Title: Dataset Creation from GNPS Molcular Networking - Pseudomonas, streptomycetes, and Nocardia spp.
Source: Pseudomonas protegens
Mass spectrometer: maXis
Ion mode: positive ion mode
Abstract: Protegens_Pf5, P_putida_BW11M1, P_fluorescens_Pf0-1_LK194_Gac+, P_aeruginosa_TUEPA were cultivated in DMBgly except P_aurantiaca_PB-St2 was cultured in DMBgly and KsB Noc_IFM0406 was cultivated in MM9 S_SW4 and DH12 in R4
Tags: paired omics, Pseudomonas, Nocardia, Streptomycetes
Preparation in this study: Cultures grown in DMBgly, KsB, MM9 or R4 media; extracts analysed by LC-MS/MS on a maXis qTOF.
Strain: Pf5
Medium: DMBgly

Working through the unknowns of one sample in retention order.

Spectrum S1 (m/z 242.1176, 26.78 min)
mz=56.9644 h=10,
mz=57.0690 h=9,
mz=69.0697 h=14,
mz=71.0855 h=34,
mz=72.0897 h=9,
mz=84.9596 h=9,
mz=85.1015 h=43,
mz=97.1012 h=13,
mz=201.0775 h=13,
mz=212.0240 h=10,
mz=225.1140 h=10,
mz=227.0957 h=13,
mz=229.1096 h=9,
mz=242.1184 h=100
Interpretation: Best ion formula, uncertain: C15H16NO2+.

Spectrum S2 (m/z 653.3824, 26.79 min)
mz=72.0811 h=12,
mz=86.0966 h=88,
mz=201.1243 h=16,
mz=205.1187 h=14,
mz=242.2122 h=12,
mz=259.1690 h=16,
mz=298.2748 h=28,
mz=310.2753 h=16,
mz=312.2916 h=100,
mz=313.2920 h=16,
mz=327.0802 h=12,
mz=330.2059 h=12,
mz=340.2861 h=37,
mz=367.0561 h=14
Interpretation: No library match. No confident formula. Fragments with one fitting formula: 86.0966 C5H12N+, 72.0811 C4H10N+.

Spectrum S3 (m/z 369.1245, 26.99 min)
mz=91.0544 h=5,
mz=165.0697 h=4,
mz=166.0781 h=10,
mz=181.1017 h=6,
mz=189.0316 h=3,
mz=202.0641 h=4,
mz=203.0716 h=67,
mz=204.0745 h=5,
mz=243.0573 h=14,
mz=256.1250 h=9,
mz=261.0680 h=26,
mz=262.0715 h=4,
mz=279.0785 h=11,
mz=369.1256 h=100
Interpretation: Ion C21H22O4P+, likely [M+H]+ of C21H21O4P; structure open. Confidence 0.99.
Chance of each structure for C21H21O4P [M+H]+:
- 16% Tris(4-methylphenyl) phosphate, Cc1ccc(OP(=O)(Oc2ccc(C)cc2)Oc2ccc(C)cc2)cc1
- 15% Tri-o-tolyl phosphate, Cc1ccccc1OP(=O)(Oc1ccccc1C)Oc1ccccc1C
- 12% Tri-m-Tolyl Phosphate, Cc1cccc(OP(=O)(Oc2cccc(C)c2)Oc2cccc(C)c2)c1
- 57% not listed

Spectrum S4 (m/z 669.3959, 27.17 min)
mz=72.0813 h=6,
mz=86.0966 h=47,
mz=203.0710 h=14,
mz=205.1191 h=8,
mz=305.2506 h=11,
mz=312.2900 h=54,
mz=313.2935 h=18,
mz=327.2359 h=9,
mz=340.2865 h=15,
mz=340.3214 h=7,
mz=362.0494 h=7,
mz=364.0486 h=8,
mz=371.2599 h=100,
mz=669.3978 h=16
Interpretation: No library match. No confident formula. Fragments with one fitting formula: 86.0966 C5H12N+, 72.0813 C4H10N+.

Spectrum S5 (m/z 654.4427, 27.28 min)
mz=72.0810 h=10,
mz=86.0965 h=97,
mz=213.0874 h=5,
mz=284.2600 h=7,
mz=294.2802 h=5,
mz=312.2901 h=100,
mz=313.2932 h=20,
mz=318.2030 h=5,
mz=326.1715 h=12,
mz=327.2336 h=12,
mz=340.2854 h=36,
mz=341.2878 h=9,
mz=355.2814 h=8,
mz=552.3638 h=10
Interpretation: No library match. No confident formula. Fragments with one fitting formula: 86.0965 C5H12N+, 72.0810 C4H10N+.

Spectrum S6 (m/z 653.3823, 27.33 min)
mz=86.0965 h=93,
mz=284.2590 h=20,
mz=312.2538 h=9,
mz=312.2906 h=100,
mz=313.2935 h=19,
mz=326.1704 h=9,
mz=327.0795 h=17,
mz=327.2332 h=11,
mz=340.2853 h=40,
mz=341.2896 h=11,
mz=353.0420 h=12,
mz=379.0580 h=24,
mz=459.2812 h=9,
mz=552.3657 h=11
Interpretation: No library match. No confident formula. Fragments with one fitting formula: 86.0965 C5H12N+.

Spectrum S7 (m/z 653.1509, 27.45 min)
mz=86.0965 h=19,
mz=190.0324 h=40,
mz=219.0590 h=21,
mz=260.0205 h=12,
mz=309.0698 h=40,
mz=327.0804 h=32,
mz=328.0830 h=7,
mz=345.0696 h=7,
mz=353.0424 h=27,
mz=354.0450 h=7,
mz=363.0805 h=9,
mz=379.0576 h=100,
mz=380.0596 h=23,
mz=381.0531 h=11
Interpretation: Best ion formula, uncertain: C34H29N4O6S2+. Confidence 0.61.

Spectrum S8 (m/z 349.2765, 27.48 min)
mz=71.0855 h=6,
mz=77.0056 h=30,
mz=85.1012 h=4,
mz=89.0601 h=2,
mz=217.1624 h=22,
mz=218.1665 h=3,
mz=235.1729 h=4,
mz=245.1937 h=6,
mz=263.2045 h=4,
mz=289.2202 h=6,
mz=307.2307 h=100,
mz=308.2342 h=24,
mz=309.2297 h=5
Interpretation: Best ion formula, uncertain: C19H41O3S+. Confidence 0.53.

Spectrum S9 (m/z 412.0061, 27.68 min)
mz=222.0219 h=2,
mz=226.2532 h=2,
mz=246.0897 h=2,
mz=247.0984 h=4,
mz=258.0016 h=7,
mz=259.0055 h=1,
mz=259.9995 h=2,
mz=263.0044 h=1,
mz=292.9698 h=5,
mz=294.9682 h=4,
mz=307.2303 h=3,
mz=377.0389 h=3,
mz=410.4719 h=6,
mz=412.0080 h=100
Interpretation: Ion C20H12Cl2N3OS+, likely [M+H]+ of C20H11Cl2N3OS; structure open.

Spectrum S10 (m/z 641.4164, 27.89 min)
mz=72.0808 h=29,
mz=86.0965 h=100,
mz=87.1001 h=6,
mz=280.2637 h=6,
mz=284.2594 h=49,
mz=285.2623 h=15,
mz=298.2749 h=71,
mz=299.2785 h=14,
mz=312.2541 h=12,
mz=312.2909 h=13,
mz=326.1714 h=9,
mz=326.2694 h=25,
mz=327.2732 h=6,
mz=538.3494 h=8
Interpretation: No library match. No confident formula. Fragments with one fitting formula: 86.0965 C5H12N+, 72.0808 C4H10N+.

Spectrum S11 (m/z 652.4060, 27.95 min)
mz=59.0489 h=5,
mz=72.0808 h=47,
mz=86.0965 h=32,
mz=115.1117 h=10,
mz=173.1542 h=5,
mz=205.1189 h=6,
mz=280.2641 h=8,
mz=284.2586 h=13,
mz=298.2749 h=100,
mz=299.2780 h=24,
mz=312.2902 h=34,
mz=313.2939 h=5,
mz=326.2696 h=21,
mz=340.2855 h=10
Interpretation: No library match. No confident formula. Fragments with one fitting formula: 173.1542 C10H21O2+, 115.1117 C7H15O+, 86.0965 C5H12N+, 72.0808 C4H10N+, 59.0489 C3H7O+.

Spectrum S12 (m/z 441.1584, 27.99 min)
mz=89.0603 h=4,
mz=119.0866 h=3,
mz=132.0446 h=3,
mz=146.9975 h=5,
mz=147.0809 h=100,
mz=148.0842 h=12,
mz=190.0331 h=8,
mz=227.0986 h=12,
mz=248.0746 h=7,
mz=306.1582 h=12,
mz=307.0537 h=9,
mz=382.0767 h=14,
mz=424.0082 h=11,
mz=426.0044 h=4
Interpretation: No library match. Ranked ion formulas (unconfirmed): C22H25N4O4S+, score 0.33.

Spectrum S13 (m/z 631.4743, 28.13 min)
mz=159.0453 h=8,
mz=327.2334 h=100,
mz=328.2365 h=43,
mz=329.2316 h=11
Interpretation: Best ion formula, uncertain: C34H72NaO4S2+. This ion alone may not settle the call. Confidence 0.71.

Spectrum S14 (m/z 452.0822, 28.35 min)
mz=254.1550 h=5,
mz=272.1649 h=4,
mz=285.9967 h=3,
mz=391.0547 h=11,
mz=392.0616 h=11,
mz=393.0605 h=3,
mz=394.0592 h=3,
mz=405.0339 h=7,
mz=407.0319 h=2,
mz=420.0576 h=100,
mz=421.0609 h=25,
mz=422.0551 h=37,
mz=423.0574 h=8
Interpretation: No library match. No confident formula. Mass differences fit CH4O to 420.0576, C2H4O2 to 392.0616.

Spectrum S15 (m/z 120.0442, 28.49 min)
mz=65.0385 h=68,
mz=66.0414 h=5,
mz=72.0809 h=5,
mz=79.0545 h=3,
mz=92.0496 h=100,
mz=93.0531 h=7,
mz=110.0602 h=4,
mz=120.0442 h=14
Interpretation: Likely 2-Aminobenzoic acid, Nc1ccccc1C(=O)O or a close isomer (C7H7NO2, [M+H-H2O]+). Confidence 0.75.
Chance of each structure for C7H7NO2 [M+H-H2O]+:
- 47% 2-Aminobenzoic acid, Nc1ccccc1C(=O)O
- 53% not listed

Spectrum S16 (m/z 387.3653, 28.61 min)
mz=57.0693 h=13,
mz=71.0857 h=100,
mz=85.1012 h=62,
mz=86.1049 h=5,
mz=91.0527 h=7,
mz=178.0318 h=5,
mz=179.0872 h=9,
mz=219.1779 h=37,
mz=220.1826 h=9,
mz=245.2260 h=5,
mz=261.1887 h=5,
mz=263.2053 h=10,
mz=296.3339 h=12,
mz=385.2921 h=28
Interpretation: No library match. No confident formula. Fragments with one fitting formula: 85.1012 C6H13+, 71.0857 C5H11+.

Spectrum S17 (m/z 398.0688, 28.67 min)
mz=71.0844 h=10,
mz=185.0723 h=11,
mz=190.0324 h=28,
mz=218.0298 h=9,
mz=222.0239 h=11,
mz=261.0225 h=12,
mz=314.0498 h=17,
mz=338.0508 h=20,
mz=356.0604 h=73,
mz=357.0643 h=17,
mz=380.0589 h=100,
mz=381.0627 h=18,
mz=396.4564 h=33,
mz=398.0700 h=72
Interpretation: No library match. No confident formula. Mass differences fit H2O to 380.0589, C2H2O to 356.0604.

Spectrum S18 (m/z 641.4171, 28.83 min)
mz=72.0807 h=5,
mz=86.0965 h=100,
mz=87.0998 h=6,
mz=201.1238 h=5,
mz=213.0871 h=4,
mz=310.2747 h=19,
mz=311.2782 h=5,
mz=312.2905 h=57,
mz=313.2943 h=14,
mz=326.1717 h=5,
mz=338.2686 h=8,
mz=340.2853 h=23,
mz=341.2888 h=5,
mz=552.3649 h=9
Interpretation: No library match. No confident formula. Fragments with one fitting formula: 86.0965 C5H12N+, 72.0807 C4H10N+.

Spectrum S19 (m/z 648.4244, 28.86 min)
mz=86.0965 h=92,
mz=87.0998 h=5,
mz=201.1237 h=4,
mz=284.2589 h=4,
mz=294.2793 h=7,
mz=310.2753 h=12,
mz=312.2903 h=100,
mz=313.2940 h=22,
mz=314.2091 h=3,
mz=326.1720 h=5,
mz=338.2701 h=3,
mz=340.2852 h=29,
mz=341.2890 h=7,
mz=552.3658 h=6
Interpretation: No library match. Ranked ion formulas (unconfirmed): C32H62N3O8S+, score 0.44. Fragments with one fitting formula: 86.0965 C5H12N+.

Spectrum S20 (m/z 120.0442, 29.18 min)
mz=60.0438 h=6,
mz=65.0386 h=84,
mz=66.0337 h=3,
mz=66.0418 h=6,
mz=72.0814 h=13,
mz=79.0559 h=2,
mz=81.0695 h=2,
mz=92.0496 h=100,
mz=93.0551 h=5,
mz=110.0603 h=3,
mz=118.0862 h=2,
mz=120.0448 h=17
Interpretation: Likely 2-Aminobenzoic acid, Nc1ccccc1C(=O)O or a close isomer (C7H7NO2, [M+H-H2O]+). Confidence 0.74.
Chance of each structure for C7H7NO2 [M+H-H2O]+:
- 47% 2-Aminobenzoic acid, Nc1ccccc1C(=O)O
- 53% not listed

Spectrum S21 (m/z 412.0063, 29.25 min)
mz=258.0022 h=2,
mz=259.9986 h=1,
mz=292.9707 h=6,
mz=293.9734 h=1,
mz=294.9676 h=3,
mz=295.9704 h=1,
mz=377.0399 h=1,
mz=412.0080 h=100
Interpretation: [M+H]+ of C20H11Cl2N3OS; a weak lead is Pyonitrin D, Oc1ccccc1-c1nc(-c2nc3c(Cl)cccc3c3c(Cl)c[nH]c23)cs1 or something close to it. Confidence 0.51.
Chance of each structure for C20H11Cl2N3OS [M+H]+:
- 24% Pyonitrin D, Oc1ccccc1-c1nc(-c2nc3c(Cl)cccc3c3c(Cl)c[nH]c23)cs1
- 76% not listed

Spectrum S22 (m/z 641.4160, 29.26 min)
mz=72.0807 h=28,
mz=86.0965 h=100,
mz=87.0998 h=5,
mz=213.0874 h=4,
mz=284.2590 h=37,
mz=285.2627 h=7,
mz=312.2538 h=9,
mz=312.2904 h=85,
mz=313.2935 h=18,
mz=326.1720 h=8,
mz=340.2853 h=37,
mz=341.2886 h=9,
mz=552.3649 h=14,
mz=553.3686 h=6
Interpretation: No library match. No confident formula. Fragments with one fitting formula: 86.0965 C5H12N+, 72.0807 C4H10N+.

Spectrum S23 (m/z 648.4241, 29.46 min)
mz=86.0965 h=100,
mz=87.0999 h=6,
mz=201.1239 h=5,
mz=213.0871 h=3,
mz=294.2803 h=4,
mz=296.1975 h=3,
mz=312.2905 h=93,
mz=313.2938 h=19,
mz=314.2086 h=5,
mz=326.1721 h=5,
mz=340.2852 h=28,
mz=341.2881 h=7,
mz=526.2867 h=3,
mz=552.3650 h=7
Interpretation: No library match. Ranked ion formulas (unconfirmed): C32H62N3O8S+, score 0.38. Fragments with one fitting formula: 86.0965 C5H12N+.

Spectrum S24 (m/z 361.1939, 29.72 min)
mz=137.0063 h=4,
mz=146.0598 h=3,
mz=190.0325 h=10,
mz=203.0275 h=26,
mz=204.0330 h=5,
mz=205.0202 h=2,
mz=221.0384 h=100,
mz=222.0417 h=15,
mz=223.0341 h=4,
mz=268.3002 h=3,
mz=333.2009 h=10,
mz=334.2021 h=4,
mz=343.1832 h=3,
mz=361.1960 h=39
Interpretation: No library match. Ranked ion formulas (unconfirmed): C20H29N2O2S+, score 0.89. If right, neutral C20H28N2O2S, [M+H]+.

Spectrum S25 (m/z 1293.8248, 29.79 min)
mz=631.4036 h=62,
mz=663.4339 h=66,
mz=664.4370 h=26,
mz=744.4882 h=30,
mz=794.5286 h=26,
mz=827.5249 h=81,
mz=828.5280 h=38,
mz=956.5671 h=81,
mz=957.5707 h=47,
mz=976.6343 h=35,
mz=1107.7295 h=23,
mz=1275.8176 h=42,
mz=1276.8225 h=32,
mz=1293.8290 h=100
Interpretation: Best ion formula, uncertain: C64H113N10O17+. Confidence 0.80.

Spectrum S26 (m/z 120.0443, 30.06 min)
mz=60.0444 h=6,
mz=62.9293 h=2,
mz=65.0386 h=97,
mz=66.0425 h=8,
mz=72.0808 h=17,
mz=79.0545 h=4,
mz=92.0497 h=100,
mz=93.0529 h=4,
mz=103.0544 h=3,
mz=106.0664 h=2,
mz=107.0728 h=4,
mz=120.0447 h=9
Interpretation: Likely 2-Aminobenzoic acid, Nc1ccccc1C(=O)O or a close isomer (C7H7NO2, [M+H-H2O]+). Confidence 0.74.
Chance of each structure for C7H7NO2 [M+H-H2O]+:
- 47% 2-Aminobenzoic acid, Nc1ccccc1C(=O)O
- 53% not listed

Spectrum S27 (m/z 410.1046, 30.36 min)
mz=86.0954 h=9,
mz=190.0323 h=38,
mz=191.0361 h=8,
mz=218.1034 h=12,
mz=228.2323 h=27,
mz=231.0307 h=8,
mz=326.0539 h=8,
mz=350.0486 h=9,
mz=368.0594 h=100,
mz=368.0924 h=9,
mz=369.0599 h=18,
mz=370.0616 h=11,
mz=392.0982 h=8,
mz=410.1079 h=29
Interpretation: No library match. No confident formula. Mass differences fit C3H6 to 368.0594.

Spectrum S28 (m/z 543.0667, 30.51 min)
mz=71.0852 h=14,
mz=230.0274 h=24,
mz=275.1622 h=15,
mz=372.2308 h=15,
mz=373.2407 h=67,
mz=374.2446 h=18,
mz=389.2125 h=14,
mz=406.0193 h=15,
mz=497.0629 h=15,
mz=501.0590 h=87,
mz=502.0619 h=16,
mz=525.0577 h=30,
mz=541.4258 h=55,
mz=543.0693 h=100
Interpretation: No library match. No confident formula. Mass differences fit H2O to 525.0577, C2H2O to 501.0590, CH2O2 to 497.0629. Fragments with one fitting formula: 71.0852 C5H11+.

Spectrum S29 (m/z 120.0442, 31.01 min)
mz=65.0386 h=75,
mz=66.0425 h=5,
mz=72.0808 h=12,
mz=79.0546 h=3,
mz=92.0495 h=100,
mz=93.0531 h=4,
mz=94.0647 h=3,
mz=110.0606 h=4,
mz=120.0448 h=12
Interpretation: Likely 2-Aminobenzoic acid, Nc1ccccc1C(=O)O or a close isomer (C7H7NO2, [M+H-H2O]+). Confidence 0.75.
Chance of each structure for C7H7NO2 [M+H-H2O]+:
- 47% 2-Aminobenzoic acid, Nc1ccccc1C(=O)O
- 53% not listed
